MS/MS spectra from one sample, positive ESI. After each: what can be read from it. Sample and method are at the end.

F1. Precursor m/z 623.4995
{"data": {"67.054": [3, "C5H7+"], "81.071": [4, "C6H9+"], "91.054": [13, "C7H7+"], "93.070": [4, "C7H9+"], "105.071": [6, "C8H9+"], "109.103": 4, "115.053": [3, "C9H7+"], "117.070": [8, "C9H9+"], "119.085": [12, "C9H11+"], "123.120": 3, "136.063": 4, "141.070": [4, "C11H9+"], "145.099": [7, "C11H13+"], "157.101": [9, "C12H13+"], "171.118": [4, "C13H15+"], "185.134": 4, "190.942": 12, "203.178": [3, "C15H23+"], "203.184": 4, "247.907": 4, "268.226": 3, "269.228": [3, "C20H29+"], "339.285": [11, "C21H39O3+"], "339.295": 4, "341.302": [22, "C21H41O3+"], "415.799": 3, "527.386": 3, "623.502": [100, "precursor"]}}
Result: Ion formula probably C41H67O4+. This scan alone may not settle the call. RT 13.5 min. Energy setting: 15.

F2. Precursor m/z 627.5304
{"data": {"91.054": [5, "C7H7+"], "93.071": [3, "C7H9+"], "105.070": [4, "C8H9+"], "107.086": [3, "C8H11+"], "117.070": [2, "C9H9+"], "131.086": [3, "C10H11+"], "133.102": [3, "C10H13+"], "135.118": [3, "C10H15+"], "145.102": [3, "C11H13+"], "185.132": [2, "C14H17+"], "189.163": [2, "C14H21+"], "203.180": [4, "C15H23+"], "215.130": 2, "235.758": 2, "273.183": [2, "C18H25O2+"], "339.285": [3, "C21H39O3+"], "341.303": [46, "C21H41O3+"], "342.307": 12, "343.257": 2, "429.203": 3, "583.138": 3, "627.531": [100, "precursor"]}}
Result: Ion formula probably C41H71O4+. This scan alone may not settle the call. RT 13.5 min. Energy setting: 15.

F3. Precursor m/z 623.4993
{"data": {"83.086": [2, "C6H11+"], "91.055": [3, "C7H7+"], "95.086": [3, "C7H11+"], "105.070": [3, "C8H9+"], "109.102": [7, "C8H13+"], "117.070": [3, "C9H9+"], "119.084": [4, "C9H11+"], "121.101": [3, "C9H13+"], "129.072": 3, "131.086": [12, "C10H11+"], "133.103": 5, "145.102": [5, "C11H13+"], "147.114": 8, "157.101": [6, "C12H13+"], "170.106": 3, "171.117": [4, "C13H15+"], "175.148": [3, "C13H19+"], "185.133": [7, "C14H17+"], "199.148": [5, "C15H19+"], "240.188": 3, "243.207": [5, "C18H27+"], "261.130": 3, "269.225": [3, "C20H29+"], "313.275": [2, "C19H37O3+"], "339.289": [11, "C21H39O3+"], "340.293": 2, "341.305": [25, "C21H41O3+"], "623.499": [100, "precursor"]}}
Result: Ion formula probably C41H67O4+. This scan alone may not settle the call. RT 13.5 min. Energy setting: 15.

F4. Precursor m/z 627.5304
{"data": {"67.053": [3, "C5H7+"], "81.070": [2, "C6H9+"], "85.101": [2, "C6H13+"], "91.055": [4, "C7H7+"], "95.049": [2, "C6H7O+"], "95.086": [4, "C7H11+"], "97.100": [2, "C7H13+"], "105.070": [4, "C8H9+"], "109.101": [4, "C8H13+"], "117.068": [4, "C9H9+"], "119.088": 3, "129.070": [3, "C10H9+"], "132.086": 3, "133.104": 3, "143.085": [2, "C11H11+"], "159.115": [3, "C12H15+"], "203.179": [3, "C15H23+"], "340.279": 2, "341.304": [44, "C21H41O3+"], "342.307": 12, "451.326": 3, "627.533": [100, "precursor"]}}
Result: Ion formula probably C41H71O4+. RT 13.5 min. Energy setting: 15.

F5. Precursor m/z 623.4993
{"data": {"67.054": [3, "C5H7+"], "91.054": [9, "C7H7+"], "95.086": [7, "C7H11+"], "105.070": [5, "C8H9+"], "115.055": [5, "C9H7+"], "117.069": [3, "C9H9+"], "118.073": 4, "119.085": [11, "C9H11+"], "121.101": [8, "C9H13+"], "128.060": 5, "131.086": [10, "C10H11+"], "135.116": [3, "C10H15+"], "143.086": [6, "C11H11+"], "145.102": [5, "C11H13+"], "147.116": [3, "C11H15+"], "159.118": 3, "173.129": 3, "201.162": [3, "C15H21+"], "203.178": [4, "C15H23+"], "267.209": [4, "C20H27+"], "313.271": [6, "C19H37O3+"], "339.287": [9, "C21H39O3+"], "341.296": 5, "341.305": [19, "C21H41O3+"], "343.257": 4, "361.924": 3, "527.388": 3, "623.502": [100, "precursor"]}}
Result: Ion formula probably C41H67O4+. This scan alone may not settle the call. RT 13.5 min. Energy setting: 15.

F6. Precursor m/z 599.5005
{"data": {"81.070": [2, "C6H9+"], "91.054": [5, "C7H7+"], "95.085": [4, "C7H11+"], "105.069": [2, "C8H9+"], "109.102": [3, "C8H13+"], "117.070": [2, "C9H9+"], "119.085": [2, "C9H11+"], "131.086": [2, "C10H11+"], "133.102": [2, "C10H13+"], "203.179": [4, "C15H23+"], "269.225": 3, "313.273": [53, "C19H37O3+"], "314.276": 11, "367.283": 3, "599.500": [100, "precursor"]}}
Result: Ion formula probably C37H68NaO4+. This ion alone may not settle the call. RT 13.5 min. Energy setting: 15.

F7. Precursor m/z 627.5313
{"data": {"91.054": [4, "C7H7+"], "93.070": [3, "C7H9+"], "95.086": [3, "C7H11+"], "105.069": [8, "C8H9+"], "107.084": [2, "C8H11+"], "117.070": [4, "C9H9+"], "119.085": [3, "C9H11+"], "120.087": 2, "121.100": [2, "C9H13+"], "159.116": [3, "C12H15+"], "175.151": 2, "185.129": 2, "203.181": [5, "C15H23+"], "204.182": 2, "283.262": [2, "C18H35O2+"], "339.284": [3, "C21H39O3+"], "341.304": [47, "C21H41O3+"], "342.309": 6, "395.310": [3, "C24H43O4+"], "489.330": 2, "573.026": 2, "605.366": 3, "627.530": [100, "precursor"]}}
Result: Ion formula probably C41H71O4+. RT 13.5 min. Energy setting: 15.

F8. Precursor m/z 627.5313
{"data": {"67.053": [4, "C5H7+"], "91.053": [6, "C7H7+"], "93.069": [3, "C7H9+"], "95.085": [4, "C7H11+"], "105.069": [6, "C8H9+"], "107.084": [4, "C8H11+"], "119.086": [6, "C9H11+"], "120.070": 2, "129.067": 2, "131.085": [5, "C10H11+"], "132.086": 2, "133.099": [2, "C10H13+"], "143.085": [3, "C11H11+"], "147.117": [2, "C11H15+"], "200.149": 2, "269.227": [2, "C20H29+"], "285.242": [3, "C17H33O3+"], "339.293": 3, "340.286": 2, "341.303": [49, "C21H41O3+"], "342.309": 10, "343.313": 3, "381.016": 2, "627.534": [100, "precursor"]}}
Result: Ion formula probably C41H71O4+. RT 13.6 min. Energy setting: 15.

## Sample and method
Instrument: Waters SYNAPT G2-S
